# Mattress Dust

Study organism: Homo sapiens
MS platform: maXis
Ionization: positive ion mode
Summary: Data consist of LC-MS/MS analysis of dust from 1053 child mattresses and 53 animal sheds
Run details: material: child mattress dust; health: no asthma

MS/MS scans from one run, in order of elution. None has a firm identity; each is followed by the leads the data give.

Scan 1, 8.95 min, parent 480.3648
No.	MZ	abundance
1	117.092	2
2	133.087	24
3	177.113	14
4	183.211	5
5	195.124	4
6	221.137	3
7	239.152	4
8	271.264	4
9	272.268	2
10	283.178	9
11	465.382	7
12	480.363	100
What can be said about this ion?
Tentative formulas, best first: C28H50NO5+ 0.18. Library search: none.

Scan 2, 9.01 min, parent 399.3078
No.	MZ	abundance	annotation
1	311.294	32	C20H39O2+ (loss of CH5NaO3)
2	312.297	6
3	341.304	1
4	399.308	100	C21H44NaO5+ precursor
Which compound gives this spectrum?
[M+Na]+ of C21H44O5; a weak lead is 2-[2-[2-(2-tridecan-7-yloxyethoxy)ethoxy]ethoxy]ethanol, CCCCCCC(CCCCCC)OCCOCCOCCOCCO or something close to it. Another ion of the same compound would help confirm this. Confidence 0.52.

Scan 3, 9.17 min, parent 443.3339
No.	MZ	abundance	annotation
1	311.294	13	C20H39O2+
2	325.310	100	C21H41O2+
3	326.312	24
4	443.332	86	C23H48NaO6+ precursor
Which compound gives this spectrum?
Ion C23H48NaO6+, likely [M+Na]+ of C23H48O6; structure open. Likely class: Organooxygen compounds. Another ion of the same compound would help confirm this. Confidence 0.90.

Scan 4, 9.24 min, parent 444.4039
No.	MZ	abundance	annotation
1	311.295	100	C20H39O2+
2	312.297	20
3	325.309	2
4	444.401	10	C26H54NO4+ precursor
What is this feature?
Ion formula probably C26H54NO4+. Confidence 0.68.
Structure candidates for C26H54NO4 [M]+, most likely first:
- CCCCCCCCCCCCCCCCCC(=O)OCC[N+](C)(C)CCOCCO (in silico): 11%
- not listed: 89%

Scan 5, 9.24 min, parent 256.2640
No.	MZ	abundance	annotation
1	102.092	10	C5H12NO+
2	130.125	4
3	176.146	4
4	256.264	100	C16H34NO+ precursor
What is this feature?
Ion C16H34NO+, likely [M+H]+ of C16H33NO; structure open. Confidence 0.81.
Structure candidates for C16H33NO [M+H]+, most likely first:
- N-(9-methyldecyl)pentanamide, CCCCC(=O)NCCCCCCCCC(C)C: 30%
- N-undecylpentanamide, CCCCCCCCCCCNC(=O)CCCC: 16%
- 3-methyl-N-undecylbutanamide, CCCCCCCCCCCNC(=O)CC(C)C: 5%
- not listed: 49%

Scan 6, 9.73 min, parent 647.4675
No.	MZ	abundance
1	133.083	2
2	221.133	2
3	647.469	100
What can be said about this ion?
Ion formula probably C33H68NaO10+. Another ion of the same compound would help confirm this.

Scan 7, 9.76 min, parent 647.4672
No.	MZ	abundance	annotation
1	133.086	6	C6H13O3+
2	144.082	3
3	177.114	4	C8H17O4+
4	333.184	2
5	471.315	2	C22H47O10+
6	647.468	100	C33H68NaO10+ precursor
Best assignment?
Ion C33H68NaO10+, likely [M+Na]+ of C33H68O10; structure open. Likely class: Organooxygen compounds. Another ion of the same compound would help confirm this. Confidence 0.82.

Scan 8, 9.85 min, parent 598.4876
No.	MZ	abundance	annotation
1	89.060	6
2	117.089	6
3	131.073	7
4	133.087	100
5	134.088	12
6	135.095	5
7	141.166	4
8	155.179	9	C11H23+
9	169.194	5	C12H25+
10	177.112	63
11	178.117	8
12	211.241	10	C15H31+
13	221.137	10
14	239.150	6	C10H23O6+
15	255.268	6	C17H35O+
16	265.165	9	C12H25O6+
17	283.175	10	C12H27O7+
18	283.266	5	C18H35O2+
19	299.295	10	C19H39O2+
20	300.294	6
21	311.298	10
22	327.201	13	C14H31O8+
23	343.320	11
24	371.228	29	C16H35O9+
25	372.227	8	C15H34NO9+
26	373.235	4
27	581.459	16	C31H65O9+ (loss of NH3)
28	582.460	10	C30H64NO9+ (loss of CH4)
29	598.485	9	C31H68NO9+ precursor
What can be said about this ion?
[M+NH4]+ of C31H64O9; a weak lead is CCCCCCCCCCCCCCCOCCOCCOCCOCCOCCOCCOCCOCCO or something close to it. Likely class: Organooxygen compounds. Confidence 0.51.
Structure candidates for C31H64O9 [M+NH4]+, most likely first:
- CCCCCCCCCCCCCCCOCCOCCOCCOCCOCCOCCOCCOCCO: 41%
- not listed: 59%

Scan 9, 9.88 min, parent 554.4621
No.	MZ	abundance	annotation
1	111.117	4
2	113.135	5
3	117.093	7	C6H13O2+
4	127.150	3
5	131.067	4
6	133.087	100
7	134.091	5
8	135.101	8	C6H15O3+
9	141.161	5
10	151.096	4
11	155.181	7	C11H23+
12	169.198	4
13	177.113	64
14	179.123	4
15	195.124	5	C8H19O5+
16	211.244	16	C15H31+
17	212.245	3
18	221.139	20
19	239.150	9	C10H23O6+
20	283.176	8	C12H27O7+
21	299.295	14	C19H39O2+
22	300.303	4
23	309.189	4
24	311.293	4
25	327.200	40	C14H31O8+
26	328.205	9
27	343.317	9
28	475.305	6
29	493.400	4
30	537.433	21	C29H61O8+ (loss of NH3)
31	538.439	9
32	539.445	4
33	554.458	6	C29H64NO8+ precursor
What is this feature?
[M+NH4]+ of C29H60O8; a weak lead is CCCCCCCCCCCCCCCOCCOCCOCCOCCOCCOCCOCCO or something close to it. Confidence 0.54.
Structure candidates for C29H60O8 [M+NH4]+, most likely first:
- CCCCCCCCCCCCCCCOCCOCCOCCOCCOCCOCCOCCO: 54%
- not listed: 46%

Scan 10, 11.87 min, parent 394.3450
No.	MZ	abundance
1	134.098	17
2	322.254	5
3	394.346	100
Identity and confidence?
Composition C28H44N+; not identified further. A better scan would help confirm this.

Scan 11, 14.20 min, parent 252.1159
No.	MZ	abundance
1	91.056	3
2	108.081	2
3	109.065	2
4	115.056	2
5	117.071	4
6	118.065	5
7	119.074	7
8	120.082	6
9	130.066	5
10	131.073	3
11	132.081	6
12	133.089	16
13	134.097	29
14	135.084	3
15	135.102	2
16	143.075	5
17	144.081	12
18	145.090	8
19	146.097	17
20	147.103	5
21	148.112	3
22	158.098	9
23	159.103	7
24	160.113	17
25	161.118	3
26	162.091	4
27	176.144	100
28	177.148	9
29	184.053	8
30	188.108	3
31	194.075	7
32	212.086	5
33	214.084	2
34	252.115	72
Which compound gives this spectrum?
Tentative formulas, best first: C12H18N3OS+ 0.46. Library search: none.

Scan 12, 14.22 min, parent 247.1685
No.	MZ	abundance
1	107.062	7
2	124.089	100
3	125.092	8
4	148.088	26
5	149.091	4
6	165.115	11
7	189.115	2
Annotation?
Ion formula probably C12H19N6+. Another ion of the same compound would help confirm this. Much of the strong signal is not assigned to this ion.
